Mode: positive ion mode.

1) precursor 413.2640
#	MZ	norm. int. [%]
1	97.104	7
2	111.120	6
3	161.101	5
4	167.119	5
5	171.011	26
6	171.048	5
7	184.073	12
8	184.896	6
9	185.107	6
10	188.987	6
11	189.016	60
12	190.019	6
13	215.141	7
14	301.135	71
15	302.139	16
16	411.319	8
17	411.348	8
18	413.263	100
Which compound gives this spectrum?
Likely formula C24H38O4 ([M+Na]+, ion C24H38NaO4+). RT 490 s.

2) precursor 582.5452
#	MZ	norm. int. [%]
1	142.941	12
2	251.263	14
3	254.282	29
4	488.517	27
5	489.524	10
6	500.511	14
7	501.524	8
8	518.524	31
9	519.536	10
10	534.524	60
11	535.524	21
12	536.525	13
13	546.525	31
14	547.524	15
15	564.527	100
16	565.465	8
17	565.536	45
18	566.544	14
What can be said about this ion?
Best ion formula, uncertain: C36H72NO4+. RT 515 s.

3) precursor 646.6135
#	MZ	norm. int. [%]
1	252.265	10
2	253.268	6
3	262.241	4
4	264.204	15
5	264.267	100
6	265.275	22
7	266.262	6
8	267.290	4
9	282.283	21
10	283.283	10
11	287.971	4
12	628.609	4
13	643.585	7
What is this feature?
Likely formula C42H79NO3 ([M+H]+, ion C42H80NO3+). Class: Sphingolipids. This scan alone may not settle the call. Estimated probability 0.92. RT 639 s.
Fragment ions: m/z 264.267 C18H34N+

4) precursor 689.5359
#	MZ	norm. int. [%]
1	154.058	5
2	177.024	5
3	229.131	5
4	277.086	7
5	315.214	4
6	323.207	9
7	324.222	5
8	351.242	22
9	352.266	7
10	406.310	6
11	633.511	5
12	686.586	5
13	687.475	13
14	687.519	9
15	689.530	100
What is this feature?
Best ion formula, uncertain: C40H74NaO7+. This scan alone may not settle the call. RT 551 s.

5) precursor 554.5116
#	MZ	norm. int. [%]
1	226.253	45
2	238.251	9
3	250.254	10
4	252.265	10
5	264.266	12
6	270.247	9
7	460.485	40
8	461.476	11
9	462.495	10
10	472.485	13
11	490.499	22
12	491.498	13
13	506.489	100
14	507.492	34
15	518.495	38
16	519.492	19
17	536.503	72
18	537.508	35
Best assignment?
Likely formula C34H67NO4 ([M+H]+, ion C34H68NO4+). Class: Sphingolipids. Estimated probability 0.97. RT 487 s.
Fragment ions: m/z 226.253 C15H32N+; m/z 238.251 C16H32N+; m/z 250.254 C17H32N+; m/z 460.485 C32H62N+ loss of C2H6O4; m/z 472.485 C33H62N+ loss of CH6O4; m/z 490.499 C33H64NO+ loss of CH2O2 + H2O; m/z 518.495 C34H64NO2+ loss of 2 H2O; m/z 536.503 C34H66NO3+ loss of H2O

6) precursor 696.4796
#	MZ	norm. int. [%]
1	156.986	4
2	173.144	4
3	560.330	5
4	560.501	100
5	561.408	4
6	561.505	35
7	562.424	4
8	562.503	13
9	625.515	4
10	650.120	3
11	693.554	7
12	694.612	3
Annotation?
Candidate ion formulas, none certain: C35H71NO10P+, score 0.14. RT 563 s.

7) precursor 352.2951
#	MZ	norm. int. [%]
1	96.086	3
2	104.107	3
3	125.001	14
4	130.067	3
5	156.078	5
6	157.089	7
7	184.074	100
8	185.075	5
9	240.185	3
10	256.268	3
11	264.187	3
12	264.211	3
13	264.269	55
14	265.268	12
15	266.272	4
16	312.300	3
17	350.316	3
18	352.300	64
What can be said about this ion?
Candidate ion formulas, none certain: C20H38N3O2+, score 0.21. RT 491 s.

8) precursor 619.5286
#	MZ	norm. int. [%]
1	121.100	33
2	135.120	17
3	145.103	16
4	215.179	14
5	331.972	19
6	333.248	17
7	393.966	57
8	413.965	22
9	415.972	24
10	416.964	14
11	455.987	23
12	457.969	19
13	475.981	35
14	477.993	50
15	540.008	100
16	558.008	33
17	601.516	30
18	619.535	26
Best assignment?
Best ion formula, uncertain: C39H71O5+. Much of the strong signal is not assigned to this ion. RT 551 s.

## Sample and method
Source given for the study: animalia
Acquired on: maXis
Preparation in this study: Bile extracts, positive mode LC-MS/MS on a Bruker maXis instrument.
Material: bile
Method: positive mode LC-MS/MS, maXis
Title: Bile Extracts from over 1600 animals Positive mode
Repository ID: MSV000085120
